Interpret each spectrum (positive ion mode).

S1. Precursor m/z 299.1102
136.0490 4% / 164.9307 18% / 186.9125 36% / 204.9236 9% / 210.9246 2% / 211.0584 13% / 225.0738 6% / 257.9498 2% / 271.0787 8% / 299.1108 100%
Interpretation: Ion formula C12H20NaO7+; adduct and structure open. Elutes at 1.1 min.

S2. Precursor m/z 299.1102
69.9075 3% / 107.0188 3% / 168.1842 3% / 211.0587 13% C8H12NaO5+ (C4H8O2 lost) / 211.2182 3% / 271.0784 4% C10H16NaO7+ (C2H4 lost) / 299.1108 100% C12H20NaO7+ precursor
Interpretation: Tentatively Triethyl citrate, CCOC(=O)CC(O)(CC(=O)OCC)C(=O)OCC (C12H20O7, [M+Na]+). (p = 0.62). Elutes at 0.2 min.
Candidates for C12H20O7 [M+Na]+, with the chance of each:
Triethyl citrate, CCOC(=O)CC(O)(CC(=O)OCC)C(=O)OCC 62%
CCCOC(=O)CC(O)(CC(=O)OCCC)C(=O)O 5%
other 33%

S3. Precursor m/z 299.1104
164.9306 4% / 179.0315 1% C7H8NaO4+ / 186.9125 11% / 204.9238 3% / 211.0584 13% C8H12NaO5+ (C4H8O2 lost) / 212.0621 1% / 225.0738 5% C9H14NaO5+ (C3H6O2 lost) / 271.0800 9% C10H16NaO7+ (C2H4 lost) / 272.0834 1% / 299.1108 100% C12H20NaO7+ precursor
Interpretation: Likely Triethyl citrate, CCOC(=O)CC(O)(CC(=O)OCC)C(=O)OCC (C12H20O7, [M+Na]+). (p = 0.74). Elutes at 1.2 min.
Candidates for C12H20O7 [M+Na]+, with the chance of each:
Triethyl citrate, CCOC(=O)CC(O)(CC(=O)OCC)C(=O)OCC 74%
other 26%

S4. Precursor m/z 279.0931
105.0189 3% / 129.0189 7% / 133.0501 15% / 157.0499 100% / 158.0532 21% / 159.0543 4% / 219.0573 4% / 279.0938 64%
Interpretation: Best ion formula, uncertain: C18H16OP+. Some main peaks are unassigned, so the spectrum may be mixed. Elutes at 1.5 min.

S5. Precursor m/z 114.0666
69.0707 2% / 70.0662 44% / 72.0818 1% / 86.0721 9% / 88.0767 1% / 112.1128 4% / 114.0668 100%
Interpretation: Ion formula C4H8N3O+; adduct and structure open. Elutes at 1.4 min.

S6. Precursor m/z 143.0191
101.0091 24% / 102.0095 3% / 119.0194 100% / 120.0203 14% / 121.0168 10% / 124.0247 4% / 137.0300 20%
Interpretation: Reads as magnesium adduct ion (MgC4H7O4+). (p = 0.52). Elutes at 1.5 min.

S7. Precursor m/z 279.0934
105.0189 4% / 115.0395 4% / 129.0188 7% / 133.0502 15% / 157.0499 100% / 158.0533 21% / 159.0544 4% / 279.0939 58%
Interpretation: Best ion formula, uncertain: C18H16OP+. Some main peaks are unassigned, so the spectrum may be mixed. Elutes at 0.4 min.

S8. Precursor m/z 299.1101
89.9235 3% / 211.0581 14% C8H12NaO5+ (C4H8O2 lost) / 239.8754 3% / 271.0784 6% C10H16NaO7+ (C2H4 lost) / 299.1110 100% C12H20NaO7+ precursor
Interpretation: Tentatively Triethyl citrate, CCOC(=O)CC(O)(CC(=O)OCC)C(=O)OCC (C12H20O7, [M+Na]+). (p = 0.68). Elutes at 1.0 min.
Candidates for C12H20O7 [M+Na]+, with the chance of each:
Triethyl citrate, CCOC(=O)CC(O)(CC(=O)OCC)C(=O)OCC 68%
diethyl 3-hydroxy-3-(2-methoxyacetyl)pentanedioate, CCOC(=O)CC(O)(CC(=O)OCC)C(=O)COC 3%
other 29%

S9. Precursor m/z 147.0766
72.0818 16% C4H10N+ (CHNO3 lost) / 84.0453 100% C4H6NO+ (CH5NO2 lost) / 84.0817 89% / 87.0447 7% C4H7O2+ (CH4N2O lost) / 99.0447 3% / 101.0716 8% C4H9N2O+ (CH2O2 lost) / 130.0506 89% C5H8NO3+ (NH3 lost) / 130.0871 36% / 147.0758 3% C5H11N2O3+ precursor
Interpretation: Tentatively Glutamine, NC(=O)CCC(N)C(=O)O (C5H10N2O3, [M+H]+). (p = 0.59). Elutes at 1.3 min.
Candidates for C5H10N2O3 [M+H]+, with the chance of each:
Glutamine, NC(=O)CCC(N)C(=O)O 59%
other 41%

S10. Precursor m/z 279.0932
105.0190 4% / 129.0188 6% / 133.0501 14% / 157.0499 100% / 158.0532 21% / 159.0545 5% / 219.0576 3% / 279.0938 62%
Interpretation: Best ion formula, uncertain: C18H16OP+. Some main peaks are unassigned, so the spectrum may be mixed. Elutes at 1.0 min.

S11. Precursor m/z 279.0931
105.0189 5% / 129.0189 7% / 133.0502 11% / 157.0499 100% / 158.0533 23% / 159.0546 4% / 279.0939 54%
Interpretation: Best ion formula, uncertain: C18H16OP+. Some main peaks are unassigned, so the spectrum may be mixed. Elutes at 0.6 min.

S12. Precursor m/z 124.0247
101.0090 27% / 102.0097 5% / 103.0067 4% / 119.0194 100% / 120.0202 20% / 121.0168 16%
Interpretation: Reads as magnesium adduct ion (MgC4H6NO2+). This scan alone may not settle the call. (p = 0.89). Elutes at 1.4 min.

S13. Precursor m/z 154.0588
95.0610 4% / 110.0719 69% / 136.0487 100% C4H7N3NaO+ (H2O lost) / 137.0521 4% / 154.0587 3% C4H9N3NaO2+ precursor
Interpretation: Best ion formula, uncertain: C4H9N3NaO2+. (p = 0.84). Elutes at 1.3 min.
Candidates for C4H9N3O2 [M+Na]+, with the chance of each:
Creatine, CN(CC(=O)O)C(=N)N 38%
triazinane-4-carboxylic acid, O=C(O)C1CCNNN1 3%
other 59%

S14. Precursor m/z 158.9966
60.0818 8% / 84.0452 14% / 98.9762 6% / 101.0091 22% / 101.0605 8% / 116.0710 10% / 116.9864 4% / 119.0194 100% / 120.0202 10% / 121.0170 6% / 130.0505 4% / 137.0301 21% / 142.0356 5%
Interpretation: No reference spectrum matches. Formula: undetermined. Elutes at 1.5 min.

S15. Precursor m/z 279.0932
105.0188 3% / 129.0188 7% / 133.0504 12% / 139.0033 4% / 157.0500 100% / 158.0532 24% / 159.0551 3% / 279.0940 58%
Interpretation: Best ion formula, uncertain: C18H16OP+. Some main peaks are unassigned, so the spectrum may be mixed. Elutes at 0.2 min.

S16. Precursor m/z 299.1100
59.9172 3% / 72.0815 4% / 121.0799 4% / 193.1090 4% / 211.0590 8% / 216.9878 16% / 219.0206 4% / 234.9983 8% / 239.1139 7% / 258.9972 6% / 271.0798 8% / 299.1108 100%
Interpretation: Ion formula C12H20NaO7+; adduct and structure open. Elutes at 1.5 min.

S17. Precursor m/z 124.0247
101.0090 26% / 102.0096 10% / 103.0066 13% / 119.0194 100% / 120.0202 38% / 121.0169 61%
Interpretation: Reads as magnesium adduct ion (MgC4H6NO2+). This scan alone may not settle the call. (p = 0.88). Elutes at 1.4 min.

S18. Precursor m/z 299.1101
135.0035 25% / 160.0347 72% / 211.0589 17% C8H12NaO5+ (C4H8O2 lost) / 219.0836 2% / 225.0741 7% C9H14NaO5+ (C3H6O2 lost) / 258.9987 6% / 271.0778 8% / 277.0083 5% / 299.1105 100% C12H20NaO7+ precursor
Interpretation: Tentatively Triethyl citrate, CCOC(=O)CC(O)(CC(=O)OCC)C(=O)OCC (C12H20O7, [M+Na]+). This scan alone may not settle the call. (p = 0.57). Elutes at 1.4 min.
Candidates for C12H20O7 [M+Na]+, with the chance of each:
Triethyl citrate, CCOC(=O)CC(O)(CC(=O)OCC)C(=O)OCC 57%
other 43%

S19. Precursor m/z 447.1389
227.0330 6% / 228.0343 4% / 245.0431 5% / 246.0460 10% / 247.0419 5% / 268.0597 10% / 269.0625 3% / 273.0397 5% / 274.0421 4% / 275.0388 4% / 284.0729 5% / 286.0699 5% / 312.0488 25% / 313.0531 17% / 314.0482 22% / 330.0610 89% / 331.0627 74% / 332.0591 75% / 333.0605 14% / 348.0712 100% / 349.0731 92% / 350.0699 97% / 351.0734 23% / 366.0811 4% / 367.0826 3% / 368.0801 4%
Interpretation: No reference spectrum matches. Tentative formulas, best first: C21H23N2O9+, score 0.21. Elutes at 1.5 min.

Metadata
Sample origin: Homo sapiens
Instrument: Q Exactive
Study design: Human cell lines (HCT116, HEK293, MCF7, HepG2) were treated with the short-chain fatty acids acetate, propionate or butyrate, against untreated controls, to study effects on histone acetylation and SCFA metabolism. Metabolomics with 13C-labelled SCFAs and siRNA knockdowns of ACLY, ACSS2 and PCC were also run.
Material: cultured cells
Project: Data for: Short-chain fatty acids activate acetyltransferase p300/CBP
